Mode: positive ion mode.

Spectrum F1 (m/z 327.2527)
(57.0708 1.00) (C4H9+)
(67.0552 0.17) (C5H7+)
(74.9058 0.06)
(86.9446 0.06)
(92.0109 0.06)
(109.1014 0.12) (C8H13+)
(127.1120 0.38) (C8H15O+)
(252.0621 0.06)
(317.7365 0.06)
(327.2526 0.51) (C19H35O4+ (precursor))
Annotation: Tentative composition C19H35O4+. Observed at 858 s.

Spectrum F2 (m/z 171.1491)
(55.0551 0.11) (C4H7+)
(69.0709 0.12) (C5H9+)
(72.0451 0.45) (C3H6NO+ loss of C6H13N)
(83.0862 0.22) (C6H11+ loss of C3H8N2O)
(89.0716 0.63) (C3H9N2O+ loss of C6H10)
(92.0103 0.07)
(107.0859 0.06) (C8H11+ loss of CH8N2O)
(111.8540 0.05)
(141.0433 0.07)
(171.1490 1.00) (C9H19N2O+ (precursor))
Annotation: C9H19N2O+; most likely C9H18N2O as [M+H]+. No structure assigned. Observed at 838 s.
Ranked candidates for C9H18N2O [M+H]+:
  0.27 3-Cyclohexyl-1,1-dimethylurea, CN(C)C(=O)NC1CCCCC1
  0.73 other

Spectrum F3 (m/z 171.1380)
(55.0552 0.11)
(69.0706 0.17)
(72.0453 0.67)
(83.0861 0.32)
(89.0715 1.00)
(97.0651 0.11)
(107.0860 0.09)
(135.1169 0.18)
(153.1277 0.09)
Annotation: C10H19O2+; most likely C10H18O2 as [M+H]+. No structure assigned. Observed at 842 s.

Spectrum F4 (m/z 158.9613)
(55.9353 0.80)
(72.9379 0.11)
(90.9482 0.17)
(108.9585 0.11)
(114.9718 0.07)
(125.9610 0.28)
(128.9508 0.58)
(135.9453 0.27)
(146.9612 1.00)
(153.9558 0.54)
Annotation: Reads as inorganic or metal-containing ion. Observed at 808 s.

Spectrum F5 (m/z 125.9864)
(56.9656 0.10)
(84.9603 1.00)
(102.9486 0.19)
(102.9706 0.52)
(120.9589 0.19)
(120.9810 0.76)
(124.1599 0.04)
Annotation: Reads as inorganic or metal-containing ion. Observed at 830 s.

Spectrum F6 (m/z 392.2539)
(57.0707 0.12) (C4H9+)
(71.0862 0.14) (C5H11+)
(86.0971 0.16) (C5H12N+)
(120.0810 0.38) (C8H10N+)
(149.0232 1.00) (C8H5O3+)
(150.0265 0.46)
(167.0349 0.06) (C8H7O4+)
(305.0746 0.05)
Annotation: Tentatively Leu-Leu-Phe, CC(C)CC(N)C(=O)NC(CC(C)C)C(=O)NC(Cc1ccccc1)C(=O)O or a related isomer (C21H33N3O4, [M+H]+). This scan alone may not settle the call. Observed at 854 s.
Ranked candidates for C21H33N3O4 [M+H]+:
  0.21 Leu-Leu-Phe, CC(C)CC(N)C(=O)NC(CC(C)C)C(=O)NC(Cc1ccccc1)C(=O)O
  0.09 Leu-Ile-Phe, CCC(C)C(NC(=O)C(N)CC(C)C)C(=O)NC(Cc1ccccc1)C(=O)O
  0.05 Ile-Leu-Phe, CCC(C)C(N)C(=O)NC(CC(C)C)C(=O)NC(Cc1ccccc1)C(=O)O
  0.05 Ile-Ile-Phe, CCC(C)C(N)C(=O)NC(C(=O)NC(Cc1ccccc1)C(=O)O)C(C)CC
  0.60 other

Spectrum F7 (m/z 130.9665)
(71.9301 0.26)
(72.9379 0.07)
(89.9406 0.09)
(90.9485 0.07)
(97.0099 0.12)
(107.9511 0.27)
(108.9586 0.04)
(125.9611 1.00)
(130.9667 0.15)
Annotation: Reads as inorganic or metal-containing ion. Observed at 830 s.

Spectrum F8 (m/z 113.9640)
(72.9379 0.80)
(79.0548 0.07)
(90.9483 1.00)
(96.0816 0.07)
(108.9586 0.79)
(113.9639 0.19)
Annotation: Probably not a sample metabolite as such: iron adduct ion, FeC2H4NO+. Observed at 829 s.

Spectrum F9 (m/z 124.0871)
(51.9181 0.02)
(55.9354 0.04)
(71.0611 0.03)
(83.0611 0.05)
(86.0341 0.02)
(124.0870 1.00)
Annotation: Tentative composition C6H10N3+. Observed at 857 s.

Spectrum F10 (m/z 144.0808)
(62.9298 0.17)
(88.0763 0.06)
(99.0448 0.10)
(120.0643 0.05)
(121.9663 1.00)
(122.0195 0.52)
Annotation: Small ions: 99.0448 C5H7O2+. Observed at 823 s.

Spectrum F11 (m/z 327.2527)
(57.0708 1.00) (C4H9+)
(67.0551 0.09) (C5H7+)
(92.0125 0.06)
(109.1015 0.13) (C8H13+)
(127.1116 0.30) (C8H15O+)
(229.0520 0.07)
(270.0796 0.28)
(327.2528 0.48) (C19H35O4+ (precursor))
Annotation: Tentative composition C19H35O4+. Observed at 824 s.

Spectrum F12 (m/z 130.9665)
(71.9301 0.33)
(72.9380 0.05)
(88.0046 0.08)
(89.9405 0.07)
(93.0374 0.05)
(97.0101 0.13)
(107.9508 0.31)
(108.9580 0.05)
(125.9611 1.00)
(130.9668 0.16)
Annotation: Reads as inorganic or metal-containing ion. Observed at 843 s.

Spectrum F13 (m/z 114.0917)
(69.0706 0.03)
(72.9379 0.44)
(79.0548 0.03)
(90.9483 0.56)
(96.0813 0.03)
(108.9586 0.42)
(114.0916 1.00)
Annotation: Tentative composition C6H12NO+. Some main peaks are unassigned, so the spectrum may be mixed. Observed at 846 s.

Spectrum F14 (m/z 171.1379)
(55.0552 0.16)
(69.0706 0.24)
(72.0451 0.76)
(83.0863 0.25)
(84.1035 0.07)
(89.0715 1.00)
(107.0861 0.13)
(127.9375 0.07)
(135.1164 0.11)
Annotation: C10H19O2+; most likely C10H18O2 as [M+H]+. No structure assigned. Observed at 830 s.

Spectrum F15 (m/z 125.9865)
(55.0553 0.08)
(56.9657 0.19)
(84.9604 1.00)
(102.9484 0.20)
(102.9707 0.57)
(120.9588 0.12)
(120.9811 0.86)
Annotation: Reads as inorganic or metal-containing ion. Observed at 843 s.

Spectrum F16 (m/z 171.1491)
(55.0552 0.11) (C4H7+)
(69.0707 0.18) (C5H9+)
(72.0451 0.53) (C3H6NO+ loss of C6H13N)
(83.0863 0.17) (C6H11+ loss of C3H8N2O)
(89.0715 0.69) (C3H9N2O+ loss of C6H10)
(135.1167 0.10)
(141.8251 0.06)
(151.8389 0.06)
(153.1277 0.13)
(171.1491 1.00) (C9H19N2O+ (precursor))
Annotation: Tentatively 3-Cyclohexyl-1,1-dimethylurea, CN(C)C(=O)NC1CCCCC1 (C9H18N2O, [M+H]+). Observed at 815 s.
Ranked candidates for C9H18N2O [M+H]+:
  0.60 3-Cyclohexyl-1,1-dimethylurea, CN(C)C(=O)NC1CCCCC1
  0.40 other

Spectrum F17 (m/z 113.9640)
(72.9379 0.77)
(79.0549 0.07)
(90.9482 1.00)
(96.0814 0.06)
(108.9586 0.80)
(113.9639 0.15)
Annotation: Probably not a sample metabolite as such: iron adduct ion, FeC2H4NO+. Observed at 841 s.

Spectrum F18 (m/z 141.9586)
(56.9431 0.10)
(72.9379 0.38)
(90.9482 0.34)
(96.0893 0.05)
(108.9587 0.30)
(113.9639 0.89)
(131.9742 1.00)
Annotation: Reads as inorganic or metal-containing ion. Observed at 844 s.

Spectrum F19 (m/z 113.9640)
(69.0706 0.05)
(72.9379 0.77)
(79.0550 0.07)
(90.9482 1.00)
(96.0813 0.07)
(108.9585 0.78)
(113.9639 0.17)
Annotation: Probably not a sample metabolite as such: iron adduct ion, FeC2H4NO+. Observed at 807 s.

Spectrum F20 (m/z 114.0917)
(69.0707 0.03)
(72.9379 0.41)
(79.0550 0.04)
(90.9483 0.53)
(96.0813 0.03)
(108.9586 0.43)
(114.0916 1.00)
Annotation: Tentative composition C6H12NO+. Some main peaks are unassigned, so the spectrum may be mixed. Observed at 823 s.

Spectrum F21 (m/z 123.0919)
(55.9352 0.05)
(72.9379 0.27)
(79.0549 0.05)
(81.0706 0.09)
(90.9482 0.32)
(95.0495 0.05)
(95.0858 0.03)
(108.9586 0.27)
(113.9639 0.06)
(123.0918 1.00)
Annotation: Tentative composition C7H11N2+. This spectrum alone may not be enough to confirm it. Observed at 846 s.

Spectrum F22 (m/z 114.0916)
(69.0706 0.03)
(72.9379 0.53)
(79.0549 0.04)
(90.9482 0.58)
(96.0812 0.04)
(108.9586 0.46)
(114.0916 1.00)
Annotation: Tentative composition C6H12NO+. Some main peaks are unassigned, so the spectrum may be mixed. Observed at 834 s.

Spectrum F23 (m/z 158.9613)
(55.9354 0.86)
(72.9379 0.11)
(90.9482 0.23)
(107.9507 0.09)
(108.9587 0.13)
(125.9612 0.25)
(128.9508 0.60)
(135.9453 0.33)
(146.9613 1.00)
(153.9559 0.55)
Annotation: Reads as inorganic or metal-containing ion. Observed at 842 s.

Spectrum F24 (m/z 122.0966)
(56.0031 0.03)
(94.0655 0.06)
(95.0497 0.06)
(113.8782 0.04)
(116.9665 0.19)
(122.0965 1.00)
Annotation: Tentative composition C8H12N+. This scan alone may not settle the call. Observed at 840 s.

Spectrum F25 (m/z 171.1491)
(55.0551 0.11) (C4H7+)
(69.0707 0.15) (C5H9+)
(72.0451 0.40) (C3H6NO+ loss of C6H13N)
(83.0863 0.15) (C6H11+ loss of C3H8N2O)
(89.0715 0.59) (C3H9N2O+ loss of C6H10)
(93.0700 0.07) (C7H9+ loss of C2H10N2O)
(171.1490 1.00) (C9H19N2O+ (precursor))
Annotation: C9H19N2O+; most likely C9H18N2O as [M+H]+. No structure assigned. Observed at 826 s.
Ranked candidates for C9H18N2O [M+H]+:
  0.28 3-Cyclohexyl-1,1-dimethylurea, CN(C)C(=O)NC1CCCCC1
  0.72 other

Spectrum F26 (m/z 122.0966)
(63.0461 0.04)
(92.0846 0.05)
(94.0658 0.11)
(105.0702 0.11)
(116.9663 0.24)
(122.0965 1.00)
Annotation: Tentative composition C8H12N+. Observed at 811 s.

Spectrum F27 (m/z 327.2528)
(57.0708 1.00) (C4H9+)
(67.0551 0.06) (C5H7+)
(92.0108 0.06)
(106.0962 0.04)
(109.1015 0.11) (C8H13+)
(127.1119 0.35) (C8H15O+)
(264.3088 0.05)
(265.1591 0.04)
(300.9279 0.04)
(327.2523 0.42) (C19H35O4+ (precursor))
Annotation: Tentative composition C19H35O4+. Observed at 835 s.

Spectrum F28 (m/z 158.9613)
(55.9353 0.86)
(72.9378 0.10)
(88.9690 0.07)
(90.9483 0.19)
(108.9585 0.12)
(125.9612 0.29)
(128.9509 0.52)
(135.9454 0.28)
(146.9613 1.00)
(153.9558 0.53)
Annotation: Reads as inorganic or metal-containing ion. Observed at 819 s.

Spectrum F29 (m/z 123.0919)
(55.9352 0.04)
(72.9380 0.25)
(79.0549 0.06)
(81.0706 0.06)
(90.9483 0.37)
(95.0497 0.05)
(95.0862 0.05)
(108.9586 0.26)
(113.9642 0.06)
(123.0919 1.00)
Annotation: Tentative composition C7H11N2+. This spectrum alone may not be enough to confirm it. Observed at 823 s.

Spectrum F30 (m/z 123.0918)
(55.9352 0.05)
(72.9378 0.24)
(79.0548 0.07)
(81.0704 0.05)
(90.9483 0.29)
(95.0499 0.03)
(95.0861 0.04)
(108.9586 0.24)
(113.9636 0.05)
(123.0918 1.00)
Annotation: Tentative composition C7H11N2+. This spectrum alone may not be enough to confirm it. Observed at 812 s.

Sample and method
Acquired on: Q Exactive
Study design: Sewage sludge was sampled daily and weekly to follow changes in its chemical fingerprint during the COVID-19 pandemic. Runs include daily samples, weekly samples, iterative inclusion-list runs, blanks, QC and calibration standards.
Method: iterative inclusion list acquisition
Material: sewage sludge
Data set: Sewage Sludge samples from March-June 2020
